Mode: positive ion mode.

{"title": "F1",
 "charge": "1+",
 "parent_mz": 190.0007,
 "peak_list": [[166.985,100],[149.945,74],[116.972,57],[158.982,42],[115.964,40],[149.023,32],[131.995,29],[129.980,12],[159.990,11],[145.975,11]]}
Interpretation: Reads as inorganic or metal-containing ion. Confidence 0.80. Observed at 7.6 min.

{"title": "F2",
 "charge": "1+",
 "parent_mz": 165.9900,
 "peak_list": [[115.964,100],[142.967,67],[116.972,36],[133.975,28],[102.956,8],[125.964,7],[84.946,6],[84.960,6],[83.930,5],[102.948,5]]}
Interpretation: Reads as inorganic or metal-containing ion. Confidence 0.80. Observed at 7.8 min.

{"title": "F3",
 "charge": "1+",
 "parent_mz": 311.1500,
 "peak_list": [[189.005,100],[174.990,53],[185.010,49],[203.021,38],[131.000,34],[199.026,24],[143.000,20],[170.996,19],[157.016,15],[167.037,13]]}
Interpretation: No formula scored well. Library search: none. Observed at 7.7 min.

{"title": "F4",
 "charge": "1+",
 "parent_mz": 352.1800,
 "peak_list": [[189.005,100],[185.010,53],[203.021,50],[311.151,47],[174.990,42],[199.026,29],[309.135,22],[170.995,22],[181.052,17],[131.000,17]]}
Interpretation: Reads as metal adduct ion. Confidence 0.76. Observed at 7.7 min.

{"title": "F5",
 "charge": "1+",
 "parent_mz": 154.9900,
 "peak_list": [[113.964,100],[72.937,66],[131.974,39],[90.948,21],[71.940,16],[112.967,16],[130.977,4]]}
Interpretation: Reads as inorganic or metal-containing ion. Confidence 0.80. Observed at 8.1 min.

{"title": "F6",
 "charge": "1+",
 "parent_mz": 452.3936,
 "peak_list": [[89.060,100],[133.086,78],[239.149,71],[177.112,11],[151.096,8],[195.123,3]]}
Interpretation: [M+NH4]+ of C24H50O6; probably CCCCCCCCCCCCCCOCCOCCOCCOCCOCCO or a near isomer. Likely class: Organooxygen compounds. Confidence 0.75. Observed at 7.8 min.
Peaks: m/z 239.149 C10H23O6+; m/z 151.096 C6H15O4+
Candidates for C24H50O6 [M+NH4]+, with the chance of each: CCCCCCCCCCCCCCOCCOCCOCCOCCOCCO: 75%; none of these: 25%

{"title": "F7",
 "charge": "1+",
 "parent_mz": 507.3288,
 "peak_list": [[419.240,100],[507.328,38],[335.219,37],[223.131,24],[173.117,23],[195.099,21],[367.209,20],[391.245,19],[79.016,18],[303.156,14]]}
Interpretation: Ion formula probably C27H48NaO7+. Another ion of the same compound would help confirm this. Confidence 0.64. Observed at 7.7 min.
Peaks: m/z 507.328 C27H48NaO7+ precursor; m/z 419.240 C22H36NaO6+ loss of C5H12O; m/z 391.245 C21H36NaO5+; m/z 367.209 C18H32NaO6+; m/z 335.219 C18H32NaO4+; m/z 303.156 C16H24NaO4+; m/z 223.131 C11H20NaO3+; m/z 195.099 C9H16NaO3+; m/z 173.117 C9H17O3+; m/z 79.016 C3H4NaO+

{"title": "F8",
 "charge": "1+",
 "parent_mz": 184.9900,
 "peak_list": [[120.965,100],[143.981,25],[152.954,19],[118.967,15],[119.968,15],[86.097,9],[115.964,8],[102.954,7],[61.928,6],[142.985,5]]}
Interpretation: Reads as inorganic or metal-containing ion. Confidence 0.80. Observed at 7.9 min.

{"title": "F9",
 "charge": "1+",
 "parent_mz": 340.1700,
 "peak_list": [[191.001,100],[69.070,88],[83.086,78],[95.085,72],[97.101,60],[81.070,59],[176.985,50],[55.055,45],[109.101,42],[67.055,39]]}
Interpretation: Fragments with one fitting formula: 109.101 C8H13+, 97.101 C7H13+, 95.085 C7H11+, 83.086 C6H11+, 81.070 C6H9+, 69.070 C5H9+, 67.055 C5H7+, 55.055 C4H7+. No formula scored well. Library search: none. Observed at 7.9 min.

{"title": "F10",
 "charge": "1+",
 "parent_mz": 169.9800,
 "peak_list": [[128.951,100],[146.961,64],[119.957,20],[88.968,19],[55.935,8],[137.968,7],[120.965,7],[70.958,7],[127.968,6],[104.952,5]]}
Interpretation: Reads as inorganic or metal-containing ion. Confidence 0.80. Observed at 8.1 min.

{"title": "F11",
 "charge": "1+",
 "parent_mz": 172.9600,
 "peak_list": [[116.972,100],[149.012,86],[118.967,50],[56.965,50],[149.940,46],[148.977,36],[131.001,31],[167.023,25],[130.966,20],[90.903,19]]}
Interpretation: Reads as inorganic or metal-containing ion. This scan alone may not settle the call. Confidence 0.78. Observed at 7.8 min.

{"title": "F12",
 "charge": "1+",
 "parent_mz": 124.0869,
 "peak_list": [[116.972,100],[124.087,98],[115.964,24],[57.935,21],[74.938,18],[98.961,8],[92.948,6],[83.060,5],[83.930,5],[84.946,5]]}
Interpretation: Reads as inorganic or metal-containing ion. Confidence 0.80. Observed at 8.1 min.

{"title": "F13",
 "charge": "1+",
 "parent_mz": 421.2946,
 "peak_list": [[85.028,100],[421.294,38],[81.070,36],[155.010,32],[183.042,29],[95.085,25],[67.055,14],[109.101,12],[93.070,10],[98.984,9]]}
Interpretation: Fragments with one fitting formula: 109.101 C8H13+, 95.085 C7H11+, 93.070 C7H9+, 85.028 C4H5O2+, 81.070 C6H9+, 67.055 C5H7+. No formula scored well. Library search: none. Observed at 7.9 min.

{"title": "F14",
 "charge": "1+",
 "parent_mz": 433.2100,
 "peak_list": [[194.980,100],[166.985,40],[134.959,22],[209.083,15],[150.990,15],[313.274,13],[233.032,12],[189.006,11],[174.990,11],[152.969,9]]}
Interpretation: Candidate ion formulas, none certain: C20H34ClN2O6+ 0.09. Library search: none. Observed at 7.6 min.

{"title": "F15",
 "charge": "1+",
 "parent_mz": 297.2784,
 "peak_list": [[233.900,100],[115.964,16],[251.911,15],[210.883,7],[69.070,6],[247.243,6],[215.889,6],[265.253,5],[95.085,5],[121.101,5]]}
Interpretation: Fragments with one fitting formula: 95.085 C7H11+, 69.070 C5H9+. No formula scored well. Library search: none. Observed at 8.0 min.

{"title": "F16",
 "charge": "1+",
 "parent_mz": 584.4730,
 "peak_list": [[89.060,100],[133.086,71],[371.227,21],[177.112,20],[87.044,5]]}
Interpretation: Tentatively CCCCCCCCCCCCCCOCCOCCOCCOCCOCCOCCOCCOCCO or a related isomer (C30H62O9, [M+NH4]+). Likely class: Organooxygen compounds. Confidence 0.60. Observed at 7.7 min.
Peaks: m/z 371.227 C16H35O9+; m/z 177.112 C8H17O4+; m/z 133.086 C6H13O3+; m/z 89.060 C4H9O2+; m/z 87.044 C4H7O2+
Candidates for C30H62O9 [M+NH4]+, with the chance of each: CCCCCCCCCCCCCCOCCOCCOCCOCCOCCOCCOCCOCCO: 60%; none of these: 40%

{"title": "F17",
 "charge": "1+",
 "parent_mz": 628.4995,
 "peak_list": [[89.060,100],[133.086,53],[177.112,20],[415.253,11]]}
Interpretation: Tentatively CCCCCCCCCCCCCCOCCOCCOCCOCCOCCOCCOCCOCCOCCO or a related isomer (C32H66O10, [M+NH4]+). Likely class: Organooxygen compounds. Confidence 0.66. Observed at 7.7 min.
Peaks: m/z 415.253 C18H39O10+; m/z 177.112 C8H17O4+; m/z 133.086 C6H13O3+; m/z 89.060 C4H9O2+
Candidates for C32H66O10 [M+NH4]+, with the chance of each: CCCCCCCCCCCCCCOCCOCCOCCOCCOCCOCCOCCOCCOCCO: 66%; none of these: 34%

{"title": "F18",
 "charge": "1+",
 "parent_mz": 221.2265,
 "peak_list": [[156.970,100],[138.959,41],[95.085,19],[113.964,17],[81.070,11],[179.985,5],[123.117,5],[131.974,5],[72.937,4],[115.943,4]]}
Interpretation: Composition C16H29+; not identified further. This scan alone may not settle the call. Much of the strong signal is not assigned to this ion. Observed at 7.7 min.

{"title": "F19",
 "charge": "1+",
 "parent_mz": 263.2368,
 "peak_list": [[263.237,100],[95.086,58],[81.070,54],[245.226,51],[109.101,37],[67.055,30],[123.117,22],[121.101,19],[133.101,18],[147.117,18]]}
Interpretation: Composition C18H31O+; not identified further. Likely class: Fatty Acyls. Confidence 1.00. Observed at 7.9 min.
Peaks: m/z 263.237 C18H31O+ precursor; m/z 245.226 C18H29+ loss of H2O; m/z 147.117 C11H15+; m/z 133.101 C10H13+; m/z 123.117 C9H15+; m/z 121.101 C9H13+; m/z 109.101 C8H13+; m/z 95.086 C7H11+; m/z 81.070 C6H9+; m/z 67.055 C5H7+

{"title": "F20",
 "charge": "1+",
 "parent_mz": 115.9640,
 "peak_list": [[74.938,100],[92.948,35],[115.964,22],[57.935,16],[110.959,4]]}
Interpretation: Reads as inorganic or metal-containing ion. Confidence 0.80. Observed at 8.0 min.

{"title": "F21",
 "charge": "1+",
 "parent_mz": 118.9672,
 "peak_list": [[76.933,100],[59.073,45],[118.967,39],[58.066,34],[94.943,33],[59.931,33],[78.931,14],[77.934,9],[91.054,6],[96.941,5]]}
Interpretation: Reads as inorganic or metal-containing ion. Confidence 0.80. Observed at 8.1 min.

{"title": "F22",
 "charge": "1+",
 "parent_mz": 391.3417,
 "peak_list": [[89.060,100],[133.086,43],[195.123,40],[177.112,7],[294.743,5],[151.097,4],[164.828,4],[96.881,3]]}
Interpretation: [M+H]+ of C22H46O5; probably 2-[2-[2-(2-tetradecoxyethoxy)ethoxy]ethoxy]ethanol, CCCCCCCCCCCCCCOCCOCCOCCOCCO or a near isomer. Likely class: Organooxygen compounds. Confidence 0.72. Observed at 7.8 min.
Peaks: m/z 195.123 C8H19O5+; m/z 151.097 C6H15O4+
Candidates for C22H46O5 [M+H]+, with the chance of each: 2-[2-[2-(2-tetradecoxyethoxy)ethoxy]ethoxy]ethanol, CCCCCCCCCCCCCCOCCOCCOCCOCCO: 72%; none of these: 28%

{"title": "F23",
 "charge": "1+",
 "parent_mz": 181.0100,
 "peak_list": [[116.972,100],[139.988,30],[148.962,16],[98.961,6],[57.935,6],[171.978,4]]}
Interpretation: Reads as inorganic or metal-containing ion. Confidence 0.80. Observed at 7.9 min.

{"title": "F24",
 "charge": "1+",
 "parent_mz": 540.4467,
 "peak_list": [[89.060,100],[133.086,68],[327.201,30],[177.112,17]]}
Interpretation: Tentatively CCCCCCCCCCCCCCOCCOCCOCCOCCOCCOCCOCCO or a related isomer (C28H58O8, [M+NH4]+). Likely class: Organooxygen compounds. Confidence 0.61. Observed at 7.8 min.
Peaks: m/z 327.201 C14H31O8+
Candidates for C28H58O8 [M+NH4]+, with the chance of each: CCCCCCCCCCCCCCOCCOCCOCCOCCOCCOCCOCCO: 61%; none of these: 39%

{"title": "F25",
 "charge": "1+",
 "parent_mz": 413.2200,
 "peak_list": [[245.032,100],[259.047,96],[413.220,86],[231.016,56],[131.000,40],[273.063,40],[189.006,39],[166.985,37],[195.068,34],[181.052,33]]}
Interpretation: No formula scored well. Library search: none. Observed at 7.8 min.

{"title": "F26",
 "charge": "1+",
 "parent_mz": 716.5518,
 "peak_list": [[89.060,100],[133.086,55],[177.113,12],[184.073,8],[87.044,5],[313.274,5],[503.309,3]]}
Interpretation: Ion C36H78NO12+, likely [M+NH4]+ of C36H74O12; structure open. Likely class: Organooxygen compounds. Confidence 0.75. Observed at 7.6 min.
Peaks: m/z 313.274 C19H37O3+; m/z 177.113 C8H17O4+; m/z 133.086 C6H13O3+; m/z 89.060 C4H9O2+; m/z 87.044 C4H7O2+
Candidates for C36H74O12 [M+NH4]+, with the chance of each: CCCCCCCCCCCCCCOCCOCCOCCOCCOCCOCCOCCOCCOCCOCCOCCO: 46%; none of these: 54%

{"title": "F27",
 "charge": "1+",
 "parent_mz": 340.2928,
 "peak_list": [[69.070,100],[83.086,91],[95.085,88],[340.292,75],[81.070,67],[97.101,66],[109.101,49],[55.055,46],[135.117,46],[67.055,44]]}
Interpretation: Fragments with one fitting formula: 135.117 C10H15+, 109.101 C8H13+, 97.101 C7H13+, 95.085 C7H11+, 83.086 C6H11+, 81.070 C6H9+, 69.070 C5H9+, 67.055 C5H7+, 55.055 C4H7+. No formula scored well. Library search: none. Observed at 7.9 min.

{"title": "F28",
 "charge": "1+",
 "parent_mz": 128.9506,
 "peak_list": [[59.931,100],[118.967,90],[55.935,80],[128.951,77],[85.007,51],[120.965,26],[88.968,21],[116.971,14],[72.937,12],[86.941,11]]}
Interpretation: Reads as inorganic or metal-containing ion. Confidence 0.80. Observed at 7.7 min.

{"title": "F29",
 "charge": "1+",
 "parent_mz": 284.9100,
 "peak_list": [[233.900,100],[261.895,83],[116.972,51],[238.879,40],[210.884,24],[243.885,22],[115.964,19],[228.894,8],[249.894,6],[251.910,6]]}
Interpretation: Reads as inorganic or metal-containing ion. Confidence 0.80. Observed at 7.7 min.

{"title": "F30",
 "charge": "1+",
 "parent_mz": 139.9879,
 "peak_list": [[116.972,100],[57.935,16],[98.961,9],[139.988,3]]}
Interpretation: Reads as inorganic or metal-containing ion. Confidence 0.80. Observed at 8.1 min.

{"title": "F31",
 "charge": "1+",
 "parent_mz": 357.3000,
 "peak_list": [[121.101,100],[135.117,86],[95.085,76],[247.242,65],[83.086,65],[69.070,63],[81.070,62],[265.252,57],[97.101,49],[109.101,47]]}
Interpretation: Tentatively the lipid MG 18:1 (C21H40O4, [M+H]+). Confidence 0.51. Observed at 7.8 min.
Peaks: m/z 265.252 C18H33O+ loss of C3H8O3; m/z 247.242 C18H31+; m/z 135.117 C10H15+; m/z 121.101 C9H13+; m/z 109.101 C8H13+; m/z 97.101 C7H13+; m/z 95.085 C7H11+; m/z 83.086 C6H11+; m/z 81.070 C6H9+; m/z 69.070 C5H9+

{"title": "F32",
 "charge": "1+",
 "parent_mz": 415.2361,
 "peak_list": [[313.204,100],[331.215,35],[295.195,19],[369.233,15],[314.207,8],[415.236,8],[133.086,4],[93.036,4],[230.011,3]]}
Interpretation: Candidate ion formulas, none certain: C19H35N4O4S+ 0.14. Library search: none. Observed at 7.7 min.

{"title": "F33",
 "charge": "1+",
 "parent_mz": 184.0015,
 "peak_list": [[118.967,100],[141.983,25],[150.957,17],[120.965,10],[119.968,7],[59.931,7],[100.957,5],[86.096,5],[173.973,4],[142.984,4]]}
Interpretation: Reads as inorganic or metal-containing ion. Confidence 0.80. Observed at 7.8 min.

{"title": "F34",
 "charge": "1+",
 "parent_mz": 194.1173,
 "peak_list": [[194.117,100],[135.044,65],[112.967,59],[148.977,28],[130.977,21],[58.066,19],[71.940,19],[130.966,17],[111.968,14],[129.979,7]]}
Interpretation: [M]+ of C11H16NO2; best candidate, uncertain: (4-carboxyphenyl)methyl-trimethylazanium, C[N+](C)(C)Cc1ccc(C(=O)O)cc1. Observed at 7.8 min.

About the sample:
Source: Mus musculus
Acquired on: Q Exactive
This injection: method: C18 reverse phase, positive ESI, Q Exactive; material: ovary; extract: methanol-water (1:1); sex: female
Dataset: ABX 3D Mouse Plates 17-21
Keywords: Antibiotics, mouse models
